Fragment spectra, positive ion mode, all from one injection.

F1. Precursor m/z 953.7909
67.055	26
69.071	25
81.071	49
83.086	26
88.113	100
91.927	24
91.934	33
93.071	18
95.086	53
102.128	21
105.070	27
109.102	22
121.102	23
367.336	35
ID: Ion formula probably C59H105N2O7+. This ion alone may not settle the call. (p = 0.86). Retention 883 s.
Peak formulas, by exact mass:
  67.055 = C5H7+
  69.071 = C5H9+
  81.071 = C6H9+
  83.086 = C6H11+
  88.113 = C5H14N+
  93.071 = C7H9+
  95.086 = C7H11+
  102.128 = C6H16N+
  105.070 = C8H9+
  109.102 = C8H13+
  121.102 = C9H13+

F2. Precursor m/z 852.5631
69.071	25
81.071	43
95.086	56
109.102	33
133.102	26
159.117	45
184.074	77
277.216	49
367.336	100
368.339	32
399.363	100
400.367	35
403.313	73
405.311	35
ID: By mass alone: 133.102 C10H13+, 109.102 C8H13+, 95.086 C7H11+, 81.071 C6H9+, 69.071 C5H9+. No formula scored well. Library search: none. Retention 885 s.

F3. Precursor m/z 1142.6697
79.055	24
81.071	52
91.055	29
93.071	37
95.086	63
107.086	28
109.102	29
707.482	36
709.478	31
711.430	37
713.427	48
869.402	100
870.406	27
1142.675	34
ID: By mass alone: 109.102 C8H13+, 107.086 C8H11+, 95.086 C7H11+, 93.071 C7H9+, 91.055 C7H7+, 81.071 C6H9+, 79.055 C6H7+. Possible markers: 91.055 (benzyl or tropylium). No formula scored well. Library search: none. Retention 886 s.

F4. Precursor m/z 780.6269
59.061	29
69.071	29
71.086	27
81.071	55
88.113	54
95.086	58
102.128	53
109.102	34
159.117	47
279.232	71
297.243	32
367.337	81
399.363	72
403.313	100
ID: By mass alone: 109.102 C8H13+, 102.128 C6H16N+, 95.086 C7H11+, 88.113 C5H14N+, 81.071 C6H9+, 71.086 C5H11+, 69.071 C5H9+, 59.061 C2H7N2+. No formula scored well. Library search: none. Retention 887 s.

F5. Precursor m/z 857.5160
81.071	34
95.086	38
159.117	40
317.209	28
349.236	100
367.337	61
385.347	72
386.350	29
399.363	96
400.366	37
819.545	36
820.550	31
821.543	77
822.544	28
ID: Mass differences fit HCl to 821.543. By mass alone: 95.086 C7H11+, 81.071 C6H9+. No formula scored well. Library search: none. Retention 888 s.

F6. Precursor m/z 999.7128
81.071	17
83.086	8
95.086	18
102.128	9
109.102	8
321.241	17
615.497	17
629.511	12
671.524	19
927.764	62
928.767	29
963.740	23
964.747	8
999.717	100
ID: Mass differences fit HCl to 963.740. By mass alone: 109.102 C8H13+, 102.128 C6H16N+, 95.086 C7H11+, 83.086 C6H11+, 81.071 C6H9+. No formula scored well. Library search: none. Retention 888 s.

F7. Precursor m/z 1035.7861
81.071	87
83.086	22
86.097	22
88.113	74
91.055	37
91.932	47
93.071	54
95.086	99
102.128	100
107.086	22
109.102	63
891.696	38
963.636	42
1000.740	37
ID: By mass alone: 109.102 C8H13+, 107.086 C8H11+, 102.128 C6H16N+, 95.086 C7H11+, 93.071 C7H9+, 91.055 C7H7+, 88.113 C5H14N+, 86.097 C5H12N+, 83.086 C6H11+, 81.071 C6H9+. Possible markers: 91.055 (benzyl or tropylium). No formula scored well. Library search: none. Retention 888 s.

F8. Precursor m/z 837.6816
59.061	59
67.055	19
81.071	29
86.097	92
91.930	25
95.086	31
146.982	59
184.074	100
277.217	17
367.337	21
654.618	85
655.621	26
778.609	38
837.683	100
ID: Ion formula probably C47H95N2NaO6P+. Likely class: Sphingolipids. (p = 0.88). Retention 891 s.
Peak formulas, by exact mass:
  59.061 = C2H7N2+
  67.055 = C5H7+
  81.071 = C6H9+
  86.097 = C5H12N+
  95.086 = C7H11+
  778.609 = C44H86NNaO6P+ (loss of C3H9N)
  837.683 = C47H95N2NaO6P+ precursor

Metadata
Species: Homo sapiens
Mass spectrometer: Q-Exactive
Preparation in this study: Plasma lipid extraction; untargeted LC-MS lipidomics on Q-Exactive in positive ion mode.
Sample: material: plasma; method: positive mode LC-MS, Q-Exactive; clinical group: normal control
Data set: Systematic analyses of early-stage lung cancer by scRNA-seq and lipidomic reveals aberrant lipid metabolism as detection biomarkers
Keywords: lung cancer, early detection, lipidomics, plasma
